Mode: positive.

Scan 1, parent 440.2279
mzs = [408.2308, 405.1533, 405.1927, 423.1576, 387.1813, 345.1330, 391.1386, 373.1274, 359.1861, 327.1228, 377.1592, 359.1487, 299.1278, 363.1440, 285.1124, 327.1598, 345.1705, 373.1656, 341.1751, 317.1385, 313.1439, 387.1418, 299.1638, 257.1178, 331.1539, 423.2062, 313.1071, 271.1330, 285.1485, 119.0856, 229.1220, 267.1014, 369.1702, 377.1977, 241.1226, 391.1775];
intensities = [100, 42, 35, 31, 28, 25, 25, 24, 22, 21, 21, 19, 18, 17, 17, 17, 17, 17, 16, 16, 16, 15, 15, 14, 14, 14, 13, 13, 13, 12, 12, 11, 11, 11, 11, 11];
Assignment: Ion C22H34NO8+, likely [M+NH4]+ of C22H30O8; structure open. RT 6.4 min.

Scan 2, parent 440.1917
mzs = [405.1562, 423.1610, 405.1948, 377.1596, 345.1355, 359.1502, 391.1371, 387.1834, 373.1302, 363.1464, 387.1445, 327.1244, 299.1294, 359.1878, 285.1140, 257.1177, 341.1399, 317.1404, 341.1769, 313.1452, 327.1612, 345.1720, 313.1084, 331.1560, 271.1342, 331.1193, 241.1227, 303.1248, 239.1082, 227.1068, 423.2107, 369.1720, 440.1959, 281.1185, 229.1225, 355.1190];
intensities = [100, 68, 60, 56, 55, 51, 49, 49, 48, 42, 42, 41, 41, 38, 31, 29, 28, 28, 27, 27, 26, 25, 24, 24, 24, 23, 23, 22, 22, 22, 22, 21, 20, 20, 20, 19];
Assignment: The ion is C21H30NO9+. RT 6.0 min.

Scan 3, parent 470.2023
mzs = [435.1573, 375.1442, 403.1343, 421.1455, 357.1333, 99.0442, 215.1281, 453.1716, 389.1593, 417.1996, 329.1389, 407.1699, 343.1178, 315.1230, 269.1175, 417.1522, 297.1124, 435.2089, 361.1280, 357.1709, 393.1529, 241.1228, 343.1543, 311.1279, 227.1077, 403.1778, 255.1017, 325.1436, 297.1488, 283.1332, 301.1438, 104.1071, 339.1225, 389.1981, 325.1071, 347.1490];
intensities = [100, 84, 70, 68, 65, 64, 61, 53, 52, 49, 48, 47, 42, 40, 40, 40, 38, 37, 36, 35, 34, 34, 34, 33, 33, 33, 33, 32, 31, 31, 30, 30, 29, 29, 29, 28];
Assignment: The ion is C22H32NO10+. (p = 1.00). RT 6.3 min.
Peak formulas, by exact mass: m/z 99.0442 C5H7O2+ | m/z 215.1281 C11H19O4+ | m/z 227.1077 C15H15O2+ | m/z 241.1228 C16H17O2+ | m/z 255.1017 C16H15O3+ | m/z 297.1488 C19H21O3+ loss of C3H11NO7 | m/z 301.1438 C18H21O4+ loss of C4H11NO6 | m/z 311.1279 C19H19O4+ loss of C3H13NO6 | m/z 325.1071 C19H17O5+ loss of C3H15NO5 | m/z 325.1436 C20H21O4+ loss of C2H11NO6 | m/z 329.1389 C19H21O5+ loss of C3H11NO5 | m/z 339.1225 C20H19O5+ loss of C2H13NO5 | m/z 343.1178 C19H19O6+ loss of C3H13NO4 | m/z 343.1543 C20H23O5+ loss of C2H9NO5 | m/z 347.1490 C19H23O6+ loss of C3H9NO4 | m/z 357.1333 C20H21O6+ loss of C2H11NO4 | m/z 357.1709 C21H25O5+ loss of CH7NO5 | m/z 361.1280 C19H21O7+ loss of C3H11NO3 | m/z 375.1442 C20H23O7+ loss of C2H9NO3 | m/z 389.1593 C21H25O7+ loss of CH7NO3 | m/z 407.1699 C21H27O8+ loss of CH5NO2 | m/z 417.1996 C19H31NO9+•

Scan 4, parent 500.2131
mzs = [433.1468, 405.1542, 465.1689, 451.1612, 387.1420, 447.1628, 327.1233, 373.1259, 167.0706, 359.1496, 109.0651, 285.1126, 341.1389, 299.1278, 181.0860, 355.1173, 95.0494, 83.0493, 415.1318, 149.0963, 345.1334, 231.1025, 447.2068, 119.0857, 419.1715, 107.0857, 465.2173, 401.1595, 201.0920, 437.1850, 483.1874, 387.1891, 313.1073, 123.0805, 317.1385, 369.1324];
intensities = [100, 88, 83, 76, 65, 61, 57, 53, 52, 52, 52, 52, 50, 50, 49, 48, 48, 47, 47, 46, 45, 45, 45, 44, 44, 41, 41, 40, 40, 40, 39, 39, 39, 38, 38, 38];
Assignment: The ion is C23H34NO11+. (p = 0.99). RT 6.1 min.
Peak formulas, by exact mass: m/z 83.0493 C5H7O+ | m/z 95.0494 C6H7O+ | m/z 107.0857 C8H11+ | m/z 109.0651 C7H9O+ | m/z 119.0857 C9H11+ | m/z 123.0805 C8H11O+ | m/z 149.0963 C10H13O+ | m/z 167.0706 C9H11O3+ | m/z 181.0860 C10H13O3+ | m/z 201.0920 C13H13O2+ | m/z 231.1025 C14H15O3+ | m/z 317.1385 C18H21O5+ loss of C5H13NO6 | m/z 341.1389 C20H21O5+ loss of C3H13NO6 | m/z 355.1173 C20H19O6+ loss of C3H15NO5 | m/z 359.1496 C20H23O6+ loss of C3H11NO5 | m/z 387.1891 C18H29NO8+• | m/z 401.1595 C22H25O7+ loss of CH9NO4 | m/z 405.1542 C21H25O8+ loss of C2H9NO3 | m/z 419.1715 C22H27O8+ loss of CH7NO3 | m/z 451.1612 C22H27O10+ loss of CH7NO | m/z 483.1874 C23H31O11+ loss of NH3

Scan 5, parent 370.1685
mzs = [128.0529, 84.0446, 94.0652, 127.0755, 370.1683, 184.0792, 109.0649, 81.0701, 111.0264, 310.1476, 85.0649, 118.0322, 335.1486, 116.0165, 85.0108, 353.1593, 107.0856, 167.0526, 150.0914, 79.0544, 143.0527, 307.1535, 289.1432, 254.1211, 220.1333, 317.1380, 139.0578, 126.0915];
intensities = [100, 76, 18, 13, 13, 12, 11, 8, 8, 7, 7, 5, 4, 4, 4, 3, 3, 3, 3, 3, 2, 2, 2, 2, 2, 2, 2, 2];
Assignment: Ion C18H28NO5S+, likely [M+H]+ of C18H27NO5S; structure open. (p = 0.83). RT 5.9 min.
Peak formulas, by exact mass: m/z 81.0701 C6H9+ | m/z 84.0446 C4H6NO+ | m/z 85.0108 C4H5S+ | m/z 85.0649 C5H9O+ | m/z 94.0652 C6H8N+ | m/z 109.0649 C7H9O+ | m/z 111.0264 C6H7S+ | m/z 116.0165 C4H6NOS+ | m/z 118.0322 C4H8NOS+ | m/z 127.0755 C7H11O2+ | m/z 128.0529 C6H10NS+ | m/z 184.0792 C9H14NOS+ loss of C9H14O4 | m/z 310.1476 C16H24NO3S+ loss of C2H4O2 | m/z 370.1683 C18H28NO5S+ (precursor)

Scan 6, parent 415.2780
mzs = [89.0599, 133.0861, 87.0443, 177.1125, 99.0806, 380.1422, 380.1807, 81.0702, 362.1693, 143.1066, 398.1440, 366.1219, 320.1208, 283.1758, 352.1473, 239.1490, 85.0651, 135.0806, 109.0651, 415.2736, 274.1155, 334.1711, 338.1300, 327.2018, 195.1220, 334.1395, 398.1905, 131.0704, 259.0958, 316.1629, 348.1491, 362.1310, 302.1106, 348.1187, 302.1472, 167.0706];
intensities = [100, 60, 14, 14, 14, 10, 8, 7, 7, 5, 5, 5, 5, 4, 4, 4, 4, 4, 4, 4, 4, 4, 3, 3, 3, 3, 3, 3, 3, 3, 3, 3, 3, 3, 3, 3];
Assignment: Low-mass fragments fit 133.0861 C6H13O3+, 99.0806 C6H11O+, 89.0599 C4H9O2+, 87.0443 C4H7O2+, 81.0702 C6H9+. RT 5.7 min.

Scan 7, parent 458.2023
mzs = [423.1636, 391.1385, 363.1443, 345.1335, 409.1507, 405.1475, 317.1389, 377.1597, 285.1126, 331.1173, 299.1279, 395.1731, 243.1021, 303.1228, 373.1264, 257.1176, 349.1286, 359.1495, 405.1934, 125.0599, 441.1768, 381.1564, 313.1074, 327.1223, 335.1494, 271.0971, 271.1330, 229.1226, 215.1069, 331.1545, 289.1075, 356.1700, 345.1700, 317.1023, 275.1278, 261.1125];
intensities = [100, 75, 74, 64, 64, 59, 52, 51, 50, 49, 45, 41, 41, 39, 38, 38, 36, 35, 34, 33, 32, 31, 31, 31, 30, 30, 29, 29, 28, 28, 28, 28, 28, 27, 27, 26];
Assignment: The ion is C21H32NO10+. (p = 1.00). RT 6.0 min.
Peak formulas, by exact mass: m/z 125.0599 C7H9O2+ | m/z 215.1069 C14H15O2+ | m/z 229.1226 C15H17O2+ | m/z 243.1021 C15H15O3+ | m/z 261.1125 C15H17O4+ loss of C6H15NO6 | m/z 275.1278 C16H19O4+ loss of C5H13NO6 | m/z 299.1279 C18H19O4+ loss of C3H13NO6 | m/z 313.1074 C18H17O5+ loss of C3H15NO5 | m/z 317.1389 C18H21O5+ loss of C3H11NO5 | m/z 327.1223 C19H19O5+ loss of C2H13NO5 | m/z 331.1173 C18H19O6+ loss of C3H13NO4 | m/z 331.1545 C19H23O5+ loss of C2H9NO5 | m/z 335.1494 C18H23O6+ loss of C3H9NO4 | m/z 345.1335 C19H21O6+ loss of C2H11NO4 | m/z 345.1700 C20H25O5+ loss of CH7NO5 | m/z 349.1286 C18H21O7+ loss of C3H11NO3 | m/z 356.1700 C17H26NO7+ loss of C4H6O3 | m/z 359.1495 C20H23O6+ loss of CH9NO4 | m/z 363.1443 C19H23O7+ loss of C2H9NO3 | m/z 377.1597 C20H25O7+ loss of CH7NO3 | m/z 391.1385 C20H23O8+ loss of CH9NO2 | m/z 409.1507 C20H25O9+ loss of CH7NO | m/z 441.1768 C21H29O10+ loss of NH3

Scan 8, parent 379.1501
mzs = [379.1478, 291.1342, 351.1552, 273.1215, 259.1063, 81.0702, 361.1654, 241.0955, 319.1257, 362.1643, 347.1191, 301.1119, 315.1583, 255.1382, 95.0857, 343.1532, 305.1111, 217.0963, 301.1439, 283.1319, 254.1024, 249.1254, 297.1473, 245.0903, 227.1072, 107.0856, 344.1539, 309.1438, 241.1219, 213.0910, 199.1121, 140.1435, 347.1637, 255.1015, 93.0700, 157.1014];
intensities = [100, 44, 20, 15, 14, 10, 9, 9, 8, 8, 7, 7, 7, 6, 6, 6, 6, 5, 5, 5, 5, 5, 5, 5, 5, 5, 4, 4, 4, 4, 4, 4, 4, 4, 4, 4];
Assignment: Precursor loses CO to 351.1552, C6H10O5 to 217.0963. Low-mass fragments fit 157.1014 C12H13+, 140.1435 C9H18N+, 107.0856 C8H11+, 95.0857 C7H11+, 93.0700 C7H9+, 81.0702 C6H9+. RT 5.9 min.

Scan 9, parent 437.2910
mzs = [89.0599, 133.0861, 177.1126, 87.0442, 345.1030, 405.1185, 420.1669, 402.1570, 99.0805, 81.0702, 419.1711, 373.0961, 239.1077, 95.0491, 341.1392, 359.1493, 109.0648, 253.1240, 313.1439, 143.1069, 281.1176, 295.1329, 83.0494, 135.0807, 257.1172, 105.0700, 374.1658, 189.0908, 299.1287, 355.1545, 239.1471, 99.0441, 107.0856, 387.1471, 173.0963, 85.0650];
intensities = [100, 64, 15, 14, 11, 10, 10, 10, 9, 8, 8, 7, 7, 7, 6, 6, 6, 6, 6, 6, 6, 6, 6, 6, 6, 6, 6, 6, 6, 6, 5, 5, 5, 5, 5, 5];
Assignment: Formula candidates: C25H41O6+ (score 0.20, explains 56%). Low-mass fragments fit 143.1069 C8H15O2+, 135.0807 C9H11O+, 133.0861 C6H13O3+, 109.0648 C7H9O+, 107.0856 C8H11+, 105.0700 C8H9+, 99.0805 C6H11O+, 99.0441 C5H7O2+, 95.0491 C6H7O+, 89.0599 C4H9O2+, 87.0442 C4H7O2+, 85.0650 C5H9O+, 83.0494 C5H7O+, 81.0702 C6H9+. RT 5.9 min.

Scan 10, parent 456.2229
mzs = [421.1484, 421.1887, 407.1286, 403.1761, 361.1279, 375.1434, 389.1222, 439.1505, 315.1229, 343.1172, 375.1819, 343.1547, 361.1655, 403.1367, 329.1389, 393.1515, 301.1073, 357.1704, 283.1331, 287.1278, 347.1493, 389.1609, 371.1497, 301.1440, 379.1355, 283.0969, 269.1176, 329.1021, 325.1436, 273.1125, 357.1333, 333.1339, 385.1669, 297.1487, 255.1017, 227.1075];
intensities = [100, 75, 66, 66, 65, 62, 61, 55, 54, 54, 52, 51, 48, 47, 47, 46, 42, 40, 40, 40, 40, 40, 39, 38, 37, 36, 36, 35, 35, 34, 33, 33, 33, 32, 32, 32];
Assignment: Ion C22H34NO9+, likely [M+NH4]+ of C22H30O9; structure open. RT 5.8 min.

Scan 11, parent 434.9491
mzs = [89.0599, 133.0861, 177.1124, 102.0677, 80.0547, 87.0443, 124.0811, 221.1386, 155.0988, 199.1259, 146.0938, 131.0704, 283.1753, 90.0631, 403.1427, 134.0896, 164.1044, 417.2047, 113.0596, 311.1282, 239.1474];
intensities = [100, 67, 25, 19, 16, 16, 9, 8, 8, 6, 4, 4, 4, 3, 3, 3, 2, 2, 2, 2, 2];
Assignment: Low-mass fragments fit 133.0861 C6H13O3+, 89.0599 C4H9O2+, 87.0443 C4H7O2+. RT 5.8 min.

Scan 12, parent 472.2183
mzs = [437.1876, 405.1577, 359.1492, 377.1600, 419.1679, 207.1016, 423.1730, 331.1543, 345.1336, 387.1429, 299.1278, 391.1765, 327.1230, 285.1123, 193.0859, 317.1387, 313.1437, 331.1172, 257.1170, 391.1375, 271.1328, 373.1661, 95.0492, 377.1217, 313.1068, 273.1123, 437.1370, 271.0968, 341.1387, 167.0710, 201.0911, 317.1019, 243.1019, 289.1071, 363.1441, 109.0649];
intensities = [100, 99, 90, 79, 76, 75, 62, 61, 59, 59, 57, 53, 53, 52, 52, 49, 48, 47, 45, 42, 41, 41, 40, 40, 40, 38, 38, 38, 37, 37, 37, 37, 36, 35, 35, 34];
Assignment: Ion C22H34NO10+, likely [M+NH4]+ of C22H30O10; structure open. RT 6.2 min.

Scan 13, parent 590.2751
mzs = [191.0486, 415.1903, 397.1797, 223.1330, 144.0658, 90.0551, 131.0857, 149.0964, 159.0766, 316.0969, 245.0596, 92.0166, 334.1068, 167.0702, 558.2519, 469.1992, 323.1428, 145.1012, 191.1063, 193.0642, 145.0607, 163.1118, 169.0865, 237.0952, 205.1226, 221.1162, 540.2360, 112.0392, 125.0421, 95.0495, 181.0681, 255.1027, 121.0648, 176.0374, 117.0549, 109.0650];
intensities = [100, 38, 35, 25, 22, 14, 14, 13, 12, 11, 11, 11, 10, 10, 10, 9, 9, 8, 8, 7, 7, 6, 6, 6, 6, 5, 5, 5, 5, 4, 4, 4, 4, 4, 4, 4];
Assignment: Formula candidates: C26H44N3O10S+ (score 0.38, explains 93%). Low-mass fragments fit 169.0865 C9H13O3+, 163.1118 C11H15O+, 159.0766 C6H11N2O3+, 149.0964 C10H13O+, 145.1012 C11H13+, 145.0607 C5H9N2O3+, 144.0658 C6H10NO3+, 131.0857 C10H11+, 90.0551 C3H8NO2+. RT 5.7 min.

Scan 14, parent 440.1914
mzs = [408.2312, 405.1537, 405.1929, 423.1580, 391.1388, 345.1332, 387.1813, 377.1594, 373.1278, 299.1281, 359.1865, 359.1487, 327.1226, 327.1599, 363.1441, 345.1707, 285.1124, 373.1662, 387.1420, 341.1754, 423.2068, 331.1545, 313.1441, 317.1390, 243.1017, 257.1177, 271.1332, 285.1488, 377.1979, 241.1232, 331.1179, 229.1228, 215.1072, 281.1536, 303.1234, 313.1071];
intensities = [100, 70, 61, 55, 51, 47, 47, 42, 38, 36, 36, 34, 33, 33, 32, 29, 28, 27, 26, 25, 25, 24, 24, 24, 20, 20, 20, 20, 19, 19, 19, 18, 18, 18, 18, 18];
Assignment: Ion C21H30NO9+, likely [M+NH4]+ of C21H26O9; structure open. (p = 0.96). RT 6.3 min.
Peak formulas, by exact mass: m/z 215.1072 C14H15O2+ | m/z 229.1228 C15H17O2+ | m/z 241.1232 C16H17O2+ loss of C5H13NO7 | m/z 243.1017 C15H15O3+ loss of C6H15NO6 | m/z 257.1177 C16H17O3+ loss of C5H13NO6 | m/z 271.1332 C17H19O3+ loss of C4H11NO6 | m/z 281.1536 C19H21O2+ loss of C2H9NO7 | m/z 285.1488 C18H21O3+ loss of C3H9NO6 | m/z 299.1281 C18H19O4+ loss of C3H11NO5 | m/z 303.1234 C17H19O5+ loss of C4H11NO4 | m/z 313.1071 C18H17O5+ loss of C3H13NO4 | m/z 313.1441 C19H21O4+ loss of C2H9NO5 | m/z 317.1390 C18H21O5+ loss of C3H9NO4 | m/z 327.1226 C19H19O5+ loss of C2H11NO4 | m/z 327.1599 C20H23O4+ loss of CH7NO5 | m/z 331.1179 C18H19O6+ loss of C3H11NO3 | m/z 331.1545 C19H23O5+ loss of C2H7NO4 | m/z 345.1332 C19H21O6+ loss of C2H9NO3 | m/z 345.1707 C20H25O5+ loss of CH5NO4 | m/z 359.1487 C20H23O6+ loss of CH7NO3 | m/z 363.1441 C19H23O7+ loss of C2H7NO2 | m/z 373.1278 C20H21O7+ loss of CH9NO2 | m/z 377.1594 C20H25O7+ loss of CH5NO2 | m/z 391.1388 C20H23O8+ loss of CH7NO | m/z 405.1537 C21H25O8+ loss of H2O + NH3

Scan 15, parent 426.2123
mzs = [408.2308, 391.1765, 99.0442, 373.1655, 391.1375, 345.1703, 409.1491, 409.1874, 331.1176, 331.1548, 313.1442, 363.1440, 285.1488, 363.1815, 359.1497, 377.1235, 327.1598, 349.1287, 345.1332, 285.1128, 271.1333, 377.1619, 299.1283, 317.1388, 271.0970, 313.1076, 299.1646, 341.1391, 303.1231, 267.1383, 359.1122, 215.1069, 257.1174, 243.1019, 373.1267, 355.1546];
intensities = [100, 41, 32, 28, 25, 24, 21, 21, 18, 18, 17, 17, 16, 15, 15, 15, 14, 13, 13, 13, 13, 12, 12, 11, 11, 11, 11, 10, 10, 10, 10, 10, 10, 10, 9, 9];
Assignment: Ion C21H32NO8+, likely [M+NH4]+ of C21H28O8; structure open. (p = 0.95). RT 6.0 min.
Peak formulas, by exact mass: m/z 99.0442 C5H7O2+ | m/z 215.1069 C14H15O2+ | m/z 267.1383 C18H19O2+ loss of C3H13NO6 | m/z 285.1488 C18H21O3+ loss of C3H11NO5 | m/z 299.1283 C18H19O4+ loss of C3H13NO4 | m/z 299.1646 C19H23O3+ loss of C2H9NO5 | m/z 313.1076 C18H17O5+ loss of C3H15NO3 | m/z 313.1442 C19H21O4+ loss of C2H11NO4 | m/z 317.1388 C18H21O5+ loss of C3H11NO3 | m/z 327.1598 C20H23O4+ loss of CH9NO4 | m/z 331.1176 C18H19O6+ loss of C3H13NO2 | m/z 331.1548 C19H23O5+ loss of C2H9NO3 | m/z 341.1391 C20H21O5+ loss of CH11NO3 | m/z 345.1332 C19H21O6+ loss of C2H11NO2 | m/z 345.1703 C20H25O5+ loss of CH7NO3 | m/z 349.1287 C18H21O7+ loss of C3H11NO | m/z 355.1546 C21H23O5+ loss of H9NO3 | m/z 359.1497 C20H23O6+ loss of CH9NO2 | m/z 363.1440 C19H23O7+ loss of C2H9NO | m/z 363.1815 C20H27O6+ loss of CH5NO2 | m/z 373.1655 C21H25O6+ loss of 2 H2O + NH3 | m/z 391.1765 C21H27O7+ loss of H2O + NH3

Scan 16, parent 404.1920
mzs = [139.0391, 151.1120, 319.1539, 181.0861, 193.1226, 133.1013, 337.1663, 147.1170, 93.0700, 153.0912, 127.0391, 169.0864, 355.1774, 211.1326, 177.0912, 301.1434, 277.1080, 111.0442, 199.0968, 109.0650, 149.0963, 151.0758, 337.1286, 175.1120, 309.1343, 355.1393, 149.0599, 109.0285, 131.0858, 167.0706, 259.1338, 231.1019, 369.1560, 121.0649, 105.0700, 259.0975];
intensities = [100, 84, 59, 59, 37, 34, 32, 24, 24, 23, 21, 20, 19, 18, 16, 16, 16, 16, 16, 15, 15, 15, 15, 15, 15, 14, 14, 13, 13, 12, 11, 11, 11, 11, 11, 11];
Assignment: Ion C18H30NO9+, likely [M+NH4]+ of C18H26O9; structure open. (p = 0.84). RT 6.3 min.
Peak formulas, by exact mass: m/z 93.0700 C7H9+ | m/z 105.0700 C8H9+ | m/z 109.0285 C6H5O2+ | m/z 109.0650 C7H9O+ | m/z 111.0442 C6H7O2+ | m/z 121.0649 C8H9O+ | m/z 127.0391 C6H7O3+ | m/z 131.0858 C10H11+ | m/z 133.1013 C10H13+ | m/z 139.0391 C7H7O3+ | m/z 147.1170 C11H15+ | m/z 149.0599 C9H9O2+ | m/z 149.0963 C10H13O+ | m/z 151.0758 C9H11O2+ | m/z 151.1120 C10H15O+ | m/z 153.0912 C9H13O2+ | m/z 167.0706 C9H11O3+ | m/z 169.0864 C9H13O3+ | m/z 175.1120 C12H15O+ | m/z 177.0912 C11H13O2+ | m/z 181.0861 C10H13O3+ | m/z 193.1226 C12H17O2+ | m/z 199.0968 C10H15O4+ | m/z 211.1326 C12H19O3+ loss of C6H11NO6 | m/z 259.0975 C15H15O4+ loss of C3H15NO5 | m/z 259.1338 C16H19O3+ loss of C2H11NO6 | m/z 277.1080 C15H17O5+ loss of C3H13NO4 | m/z 309.1343 C16H21O6+ loss of C2H9NO3 | m/z 337.1286 C17H21O7+ loss of CH9NO2 | m/z 355.1393 C17H23O8+ loss of CH7NO

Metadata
Source given for the study: Ocean Environmental Samples
MS platform: Q Exactive
Run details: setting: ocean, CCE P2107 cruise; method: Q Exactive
Study: 220420 CCEP2107JA EnvMetabOrbi
Keywords: Ocean
